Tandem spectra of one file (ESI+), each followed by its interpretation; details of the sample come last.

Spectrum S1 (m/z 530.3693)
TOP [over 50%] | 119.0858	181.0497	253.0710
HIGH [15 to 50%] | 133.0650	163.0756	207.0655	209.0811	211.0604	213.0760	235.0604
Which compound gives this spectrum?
Ion formula probably C28H52NO8+. Confidence 0.54. RT 6.6 min.
Peaks:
- 253.0710 C12H13O6+
- 235.0604 C12H11O5+
- 213.0760 C10H13O5+
- 211.0604 C10H11O5+
- 209.0811 C11H13O4+
- 207.0655 C11H11O4+
- 181.0497 C9H9O4+
- 163.0756 C10H11O2+
- 133.0650 C9H9O+
- 119.0858 C9H11+

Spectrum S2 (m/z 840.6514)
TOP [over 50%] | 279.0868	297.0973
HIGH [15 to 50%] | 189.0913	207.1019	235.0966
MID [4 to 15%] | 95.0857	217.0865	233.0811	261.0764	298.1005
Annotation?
By mass alone: 95.0857 C7H11+. RT 7.4 min.

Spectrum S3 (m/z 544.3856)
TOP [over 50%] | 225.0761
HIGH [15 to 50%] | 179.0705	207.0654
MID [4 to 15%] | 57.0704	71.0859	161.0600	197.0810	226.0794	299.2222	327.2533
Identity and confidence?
Ion formula probably C29H54NO8+. Another ion of the same compound would help confirm this. Confidence 0.55. RT 6.5 min.
Peaks:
- 327.2533 C19H35O4+
- 299.2222 C17H31O4+
- 225.0761 C11H13O5+
- 207.0654 C11H11O4+
- 197.0810 C10H13O4+
- 179.0705 C10H11O3+
- 161.0600 C10H9O2+
- 71.0859 C5H11+
- 57.0704 C4H9+

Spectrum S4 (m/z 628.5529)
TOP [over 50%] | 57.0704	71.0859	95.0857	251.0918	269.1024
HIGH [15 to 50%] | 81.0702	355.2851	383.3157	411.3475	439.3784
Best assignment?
Ion formula C37H74NO6+; adduct and structure open. Likely class: Glycerolipids. Confidence 1.00. RT 6.6 min.
Peaks:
- 439.3784 C27H51O4+ loss of C10H23NO2
- 411.3475 C25H47O4+
- 383.3157 C23H43O4+
- 355.2851 C21H39O4+
- 95.0857 C7H11+
- 81.0702 C6H9+
- 71.0859 C5H11+
- 57.0704 C4H9+

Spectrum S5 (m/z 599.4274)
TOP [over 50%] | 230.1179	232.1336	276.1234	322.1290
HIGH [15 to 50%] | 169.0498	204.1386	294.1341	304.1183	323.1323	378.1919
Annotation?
By mass alone: 169.0498 C8H9O4+. RT 6.6 min.

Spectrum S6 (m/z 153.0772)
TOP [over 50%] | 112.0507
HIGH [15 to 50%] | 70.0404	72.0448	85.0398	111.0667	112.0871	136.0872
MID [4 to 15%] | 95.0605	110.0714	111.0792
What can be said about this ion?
Ion formula probably C6H9N4O+. Confidence 0.85. RT 7.4 min.
Peaks:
- 112.0507 C4H6N3O+ loss of C2H3N
- 111.0667 C4H7N4+ loss of C2H2O
- 110.0714 C5H8N3+ loss of HNCO
- 95.0605 C5H7N2+ loss of CH2N2O
- 85.0398 C3H5N2O+ loss of C3H4N2
- 72.0448 C3H6NO+ loss of C3H3N3

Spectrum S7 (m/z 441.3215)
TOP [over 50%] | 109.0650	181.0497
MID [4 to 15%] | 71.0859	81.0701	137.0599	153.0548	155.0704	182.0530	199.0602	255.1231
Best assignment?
Ion formula probably C25H45O6+. Confidence 0.59. RT 6.9 min.
Peaks:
- 255.1231 C13H19O5+ loss of C12H26O
- 199.0602 C9H11O5+
- 181.0497 C9H9O4+
- 155.0704 C8H11O3+
- 153.0548 C8H9O3+
- 137.0599 C8H9O2+
- 109.0650 C7H9O+
- 81.0701 C6H9+
- 71.0859 C5H11+
Chance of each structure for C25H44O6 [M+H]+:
- 9% 3,4-bis(2-ethylhexoxycarbonyl)cyclohexane-1-carboxylic acid, CCCCC(CC)COC(=O)C1CCC(C(=O)O)CC1C(=O)OCC(CC)CCCC
- 5% 3,5-bis(2-ethylhexoxycarbonyl)cyclohexane-1-carboxylic acid, CCCCC(CC)COC(=O)C1CC(C(=O)O)CC(C(=O)OCC(CC)CCCC)C1
- 5% 2,5-bis(2-ethylhexoxycarbonyl)cyclohexane-1-carboxylic acid, CCCCC(CC)COC(=O)C1CCC(C(=O)OCC(CC)CCCC)C(C(=O)O)C1
- 4% CC(C)CCCCCOC(=O)C1CCC(C(=O)O)CC1C(=O)OCCCCCC(C)C
- 3% 3,4-bis(octoxycarbonyl)cyclohexane-1-carboxylic acid, CCCCCCCCOC(=O)C1CCC(C(=O)O)CC1C(=O)OCCCCCCCC
- 74% other

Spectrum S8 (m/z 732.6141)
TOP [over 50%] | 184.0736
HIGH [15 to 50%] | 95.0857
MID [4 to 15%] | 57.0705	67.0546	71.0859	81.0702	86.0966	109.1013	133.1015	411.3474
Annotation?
By mass alone: 109.1013 C8H13+, 95.0857 C7H11+, 86.0966 C5H12N+, 81.0702 C6H9+, 71.0859 C5H11+, 67.0546 C5H7+, 57.0705 C4H9+. RT 7.2 min.

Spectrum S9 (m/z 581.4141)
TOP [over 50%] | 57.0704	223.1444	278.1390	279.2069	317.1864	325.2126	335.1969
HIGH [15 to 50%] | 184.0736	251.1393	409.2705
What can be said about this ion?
By mass alone: 57.0704 C4H9+. RT 6.6 min.

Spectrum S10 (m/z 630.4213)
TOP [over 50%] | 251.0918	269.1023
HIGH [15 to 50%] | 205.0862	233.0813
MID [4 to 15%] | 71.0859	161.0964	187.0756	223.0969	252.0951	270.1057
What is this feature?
By mass alone: 71.0859 C5H11+. RT 6.6 min.

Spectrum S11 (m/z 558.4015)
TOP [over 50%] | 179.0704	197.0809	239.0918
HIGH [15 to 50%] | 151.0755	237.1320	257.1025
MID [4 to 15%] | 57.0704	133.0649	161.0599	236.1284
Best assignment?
Ion C30H56NO8+, likely [M+NH4]+ of C30H52O8; structure open. Confidence 0.80. RT 7.1 min.
Peaks:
- 257.1025 C12H17O6+
- 239.0918 C12H15O5+
- 236.1284 C13H18NO3+
- 197.0809 C10H13O4+
- 179.0704 C10H11O3+
- 161.0599 C10H9O2+
- 151.0755 C9H11O2+
- 133.0649 C9H9O+
- 57.0704 C4H9+

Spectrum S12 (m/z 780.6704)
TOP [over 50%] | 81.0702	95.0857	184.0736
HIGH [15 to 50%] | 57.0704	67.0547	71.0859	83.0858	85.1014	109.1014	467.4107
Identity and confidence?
By mass alone: 109.1014 C8H13+, 95.0857 C7H11+, 85.1014 C6H13+, 83.0858 C6H11+, 81.0702 C6H9+, 71.0859 C5H11+, 67.0547 C5H7+, 57.0704 C4H9+. RT 7.2 min.

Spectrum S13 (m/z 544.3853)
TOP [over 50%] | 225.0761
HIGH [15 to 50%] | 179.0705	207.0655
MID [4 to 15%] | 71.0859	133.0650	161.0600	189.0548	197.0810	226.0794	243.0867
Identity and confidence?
Ion C29H54NO8+, likely [M+NH4]+ of C29H50O8; structure open. A better scan would help confirm this. Confidence 0.85. RT 6.7 min.
Peaks:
- 243.0867 C11H15O6+
- 225.0761 C11H13O5+
- 207.0655 C11H11O4+
- 197.0810 C10H13O4+
- 189.0548 C11H9O3+
- 179.0705 C10H11O3+
- 161.0600 C10H9O2+
- 133.0650 C9H9O+
- 71.0859 C5H11+

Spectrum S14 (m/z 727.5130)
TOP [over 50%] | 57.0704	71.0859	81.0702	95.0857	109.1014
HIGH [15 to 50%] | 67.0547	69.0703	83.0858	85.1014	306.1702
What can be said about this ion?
Ranked ion formulas (unconfirmed): C39H71N2O10+ 0.09. By mass alone: 109.1014 C8H13+, 95.0857 C7H11+, 85.1014 C6H13+, 83.0858 C6H11+, 81.0702 C6H9+, 71.0859 C5H11+, 69.0703 C5H9+, 67.0547 C5H7+, 57.0704 C4H9+. RT 7.1 min.

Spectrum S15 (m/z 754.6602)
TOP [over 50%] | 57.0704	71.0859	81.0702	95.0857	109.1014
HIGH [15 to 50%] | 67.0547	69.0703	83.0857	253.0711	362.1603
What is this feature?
Ion formula probably C45H88NO7+. RT 7.0 min.
Peaks:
- 109.1014 C8H13+
- 95.0857 C7H11+
- 83.0857 C6H11+
- 81.0702 C6H9+
- 71.0859 C5H11+
- 69.0703 C5H9+
- 67.0547 C5H7+
- 57.0704 C4H9+

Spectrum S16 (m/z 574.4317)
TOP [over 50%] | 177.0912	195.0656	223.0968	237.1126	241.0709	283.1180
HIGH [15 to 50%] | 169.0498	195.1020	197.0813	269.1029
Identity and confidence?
Ion C31H60NO8+, likely [M+NH4]+ of C31H56O8; structure open. Confidence 0.74. RT 7.2 min.
Peaks:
- 283.1180 C14H19O6+
- 269.1029 C13H17O6+
- 241.0709 C11H13O6+
- 237.1126 C13H17O4+
- 223.0968 C12H15O4+
- 197.0813 C10H13O4+
- 195.1020 C11H15O3+
- 195.0656 C10H11O4+
- 177.0912 C11H13O2+
- 169.0498 C8H9O4+

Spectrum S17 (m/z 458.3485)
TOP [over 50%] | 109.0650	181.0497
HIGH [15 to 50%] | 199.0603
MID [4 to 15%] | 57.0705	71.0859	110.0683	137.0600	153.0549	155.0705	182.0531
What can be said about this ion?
Ion formula C25H48NO6+; adduct and structure open. A better scan would help confirm this. Confidence 0.92. RT 6.7 min.
Peaks:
- 199.0603 C9H11O5+
- 181.0497 C9H9O4+
- 155.0705 C8H11O3+
- 153.0549 C8H9O3+
- 137.0600 C8H9O2+
- 109.0650 C7H9O+
- 71.0859 C5H11+
- 57.0705 C4H9+

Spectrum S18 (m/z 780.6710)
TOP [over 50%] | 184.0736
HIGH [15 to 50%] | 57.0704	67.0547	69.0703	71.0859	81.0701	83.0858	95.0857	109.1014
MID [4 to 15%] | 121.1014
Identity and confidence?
By mass alone: 121.1014 C9H13+, 109.1014 C8H13+, 95.0857 C7H11+, 83.0858 C6H11+, 81.0701 C6H9+, 71.0859 C5H11+, 69.0703 C5H9+, 67.0547 C5H7+, 57.0704 C4H9+. RT 7.0 min.

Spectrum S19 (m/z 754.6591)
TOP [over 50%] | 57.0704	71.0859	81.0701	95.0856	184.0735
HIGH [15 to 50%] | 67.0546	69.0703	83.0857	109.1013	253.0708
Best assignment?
By mass alone: 109.1013 C8H13+, 95.0856 C7H11+, 83.0857 C6H11+, 81.0701 C6H9+, 71.0859 C5H11+, 69.0703 C5H9+, 67.0546 C5H7+, 57.0704 C4H9+. RT 6.8 min.

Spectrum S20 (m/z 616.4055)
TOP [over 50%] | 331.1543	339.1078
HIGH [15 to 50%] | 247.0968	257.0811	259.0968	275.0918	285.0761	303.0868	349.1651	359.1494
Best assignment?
No confident match or formula. RT 6.7 min.

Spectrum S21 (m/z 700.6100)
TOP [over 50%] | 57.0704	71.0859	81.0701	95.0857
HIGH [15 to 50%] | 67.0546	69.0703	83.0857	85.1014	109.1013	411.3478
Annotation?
Ion formula probably C41H82NO7+. Confidence 0.72. RT 6.7 min.
Peaks:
- 411.3478 C25H47O4+
- 109.1013 C8H13+
- 95.0857 C7H11+
- 85.1014 C6H13+
- 83.0857 C6H11+
- 81.0701 C6H9+
- 71.0859 C5H11+
- 69.0703 C5H9+
- 67.0546 C5H7+
- 57.0704 C4H9+

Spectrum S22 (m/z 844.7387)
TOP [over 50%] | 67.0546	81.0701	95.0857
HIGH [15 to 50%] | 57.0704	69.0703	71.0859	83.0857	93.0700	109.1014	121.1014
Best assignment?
Ion C53H98NO6+, likely [M+NH4]+ of C53H94O6; structure open. Confidence 0.90. RT 6.8 min.
Peaks:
- 121.1014 C9H13+
- 109.1014 C8H13+
- 95.0857 C7H11+
- 93.0700 C7H9+
- 83.0857 C6H11+
- 81.0701 C6H9+
- 71.0859 C5H11+
- 69.0703 C5H9+
- 67.0546 C5H7+
- 57.0704 C4H9+

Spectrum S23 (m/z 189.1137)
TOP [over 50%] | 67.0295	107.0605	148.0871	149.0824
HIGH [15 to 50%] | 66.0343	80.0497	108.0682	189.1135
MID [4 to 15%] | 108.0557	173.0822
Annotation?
Ion formula C10H13N4+; adduct and structure open. A better scan would help confirm this. Confidence 0.95. RT 7.4 min.
Peaks:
- 189.1135 precursor
- 173.0822 C9H9N4+ loss of CH4
- 149.0824 C7H9N4+ loss of C3H4
- 148.0871 C8H10N3+ loss of C2H3N
- 108.0682 C6H8N2+•
- 108.0557 C5H6N3+ loss of C5H7N
- 107.0605 C6H7N2+ loss of C4H6N2
- 80.0497 C5H6N+ loss of C5H7N3
- 67.0295 C3H3N2+ loss of C7H10N2
- 66.0343 C4H4N+ loss of C6H9N3

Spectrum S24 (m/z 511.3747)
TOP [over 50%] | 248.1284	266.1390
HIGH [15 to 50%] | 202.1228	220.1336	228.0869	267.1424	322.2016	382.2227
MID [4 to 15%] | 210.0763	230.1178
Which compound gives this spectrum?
Ranked ion formulas (unconfirmed): C28H51N2O6+ 0.66. Under C28H51N2O6+: assigned ions: 382.2227 C20H32NO6+, 322.2016 C18H28NO4+, 266.1390 C14H20NO4+, 248.1284 C14H18NO3+, 230.1178 C14H16NO2+, 228.0869 C10H14NO5+, 220.1336 C13H18NO2+, 210.0763 C10H12NO4+, 202.1228 C13H16NO+. RT 6.5 min.

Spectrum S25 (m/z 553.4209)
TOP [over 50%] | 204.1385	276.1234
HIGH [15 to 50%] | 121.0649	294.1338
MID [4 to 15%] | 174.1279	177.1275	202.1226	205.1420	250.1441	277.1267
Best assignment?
Ranked ion formulas (unconfirmed): C31H57N2O6+ 0.40. By mass alone: 174.1279 C12H16N+, 121.0649 C8H9O+. RT 6.7 min.

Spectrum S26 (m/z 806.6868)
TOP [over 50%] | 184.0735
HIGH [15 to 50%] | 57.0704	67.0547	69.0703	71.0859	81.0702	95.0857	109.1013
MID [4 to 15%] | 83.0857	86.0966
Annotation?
By mass alone: 109.1013 C8H13+, 95.0857 C7H11+, 86.0966 C5H12N+, 83.0857 C6H11+, 81.0702 C6H9+, 71.0859 C5H11+, 69.0703 C5H9+, 67.0547 C5H7+, 57.0704 C4H9+. RT 7.0 min.

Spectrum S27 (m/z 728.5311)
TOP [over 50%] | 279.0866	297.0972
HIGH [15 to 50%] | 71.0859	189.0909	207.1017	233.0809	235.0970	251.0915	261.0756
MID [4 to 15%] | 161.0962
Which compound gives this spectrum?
By mass alone: 71.0859 C5H11+. RT 7.4 min.

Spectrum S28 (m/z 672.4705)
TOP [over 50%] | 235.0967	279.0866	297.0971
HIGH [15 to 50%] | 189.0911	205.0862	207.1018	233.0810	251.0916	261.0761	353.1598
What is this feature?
No confident match or formula. RT 6.9 min.

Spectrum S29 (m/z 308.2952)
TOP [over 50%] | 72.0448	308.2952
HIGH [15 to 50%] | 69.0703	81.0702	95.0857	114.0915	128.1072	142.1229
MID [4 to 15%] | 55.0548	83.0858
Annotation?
A weak lead: FA 18:2 amide of dimethylamine, C20H37NO, [M+H]+. Confidence 0.60. RT 6.5 min.
Peaks:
- 308.2952 precursor
- 142.1229 C8H16NO+ loss of C12H22
- 128.1072 C7H14NO+ loss of C13H24
- 114.0915 C6H12NO+ loss of C14H26
- 95.0857 C7H11+
- 83.0858 C6H11+
- 81.0702 C6H9+
- 72.0448 C3H6NO+
- 69.0703 C5H9+
- 55.0548 C4H7+

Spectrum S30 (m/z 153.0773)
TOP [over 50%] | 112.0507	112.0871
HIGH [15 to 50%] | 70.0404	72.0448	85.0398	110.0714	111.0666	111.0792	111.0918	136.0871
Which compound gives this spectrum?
Ion formula probably C6H9N4O+. Confidence 0.85. RT 7.3 min.
Peaks:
- 112.0507 C4H6N3O+ loss of C2H3N
- 111.0666 C4H7N4+ loss of C2H2O
- 110.0714 C5H8N3+ loss of HNCO
- 85.0398 C3H5N2O+ loss of C3H4N2
- 72.0448 C3H6NO+ loss of C3H3N3

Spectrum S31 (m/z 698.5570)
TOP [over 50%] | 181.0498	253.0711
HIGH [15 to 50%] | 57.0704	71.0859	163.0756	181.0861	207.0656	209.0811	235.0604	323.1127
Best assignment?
By mass alone: 71.0859 C5H11+, 57.0704 C4H9+. RT 7.1 min.

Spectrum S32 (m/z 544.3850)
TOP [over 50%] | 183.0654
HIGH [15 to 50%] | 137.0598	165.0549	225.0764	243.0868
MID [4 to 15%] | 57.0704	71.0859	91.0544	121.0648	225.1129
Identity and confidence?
By mass alone: 121.0648 C8H9O+, 91.0544 C7H7+, 71.0859 C5H11+, 57.0704 C4H9+. RT 7.0 min.

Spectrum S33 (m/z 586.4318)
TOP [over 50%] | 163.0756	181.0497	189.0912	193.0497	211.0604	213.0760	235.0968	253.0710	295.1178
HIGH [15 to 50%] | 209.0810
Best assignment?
Ion C32H60NO8+, likely [M+NH4]+ of C32H56O8; structure open. A better scan would help confirm this. Confidence 0.72. RT 7.2 min.
Peaks:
- 295.1178 C15H19O6+
- 253.0710 C12H13O6+
- 235.0968 C13H15O4+
- 213.0760 C10H13O5+
- 211.0604 C10H11O5+
- 209.0810 C11H13O4+
- 193.0497 C10H9O4+
- 189.0912 C12H13O2+
- 181.0497 C9H9O4+
- 163.0756 C10H11O2+

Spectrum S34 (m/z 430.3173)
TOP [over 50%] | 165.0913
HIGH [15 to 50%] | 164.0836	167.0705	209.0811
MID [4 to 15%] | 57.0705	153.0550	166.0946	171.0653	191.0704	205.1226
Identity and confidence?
Ion C23H44NO6+, likely [M+NH4]+ of C23H40O6; structure open. A better scan would help confirm this. Confidence 0.86. RT 6.5 min.
Peaks:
- 209.0811 C11H13O4+
- 205.1226 C13H17O2+
- 191.0704 C11H11O3+
- 171.0653 C8H11O4+
- 167.0705 C9H11O3+
- 165.0913 C10H13O2+
- 164.0836 C10H12O2+•
- 153.0550 C8H9O3+
- 57.0705 C4H9+

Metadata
Species: Mus musculus
Acquired on: Q Exactive
Method: C18 positive mode DDA Q Exactive
Title: Maternal Infant Mouse Antibiotics
